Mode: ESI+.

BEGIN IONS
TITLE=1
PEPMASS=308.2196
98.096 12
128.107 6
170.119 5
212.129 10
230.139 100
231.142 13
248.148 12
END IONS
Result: Ion formula probably C13H30N3O5+. A better scan would help confirm this. (p = 0.68). tR 13 s.
Ranked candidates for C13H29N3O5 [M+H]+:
NCCCNCCCCNCC(=O)C(O)C(O)C(O)CO (in silico), p=0.11
something else, p=0.89

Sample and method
Source given for the study: food metagenome
Acquired on: maXis
Study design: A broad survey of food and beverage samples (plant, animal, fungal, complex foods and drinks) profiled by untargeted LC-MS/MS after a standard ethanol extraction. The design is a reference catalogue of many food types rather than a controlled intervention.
Food category: food_source_plant
Setting: solid material, frozen
Extract: ethanol-water (19:1)
Material: Brussels_sprouts_cooked_from_fresh_fat_added_in_cooking
Method: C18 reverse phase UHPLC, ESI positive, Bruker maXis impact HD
Data set: GFOP - Food - Beverage - Data set 1
Tags: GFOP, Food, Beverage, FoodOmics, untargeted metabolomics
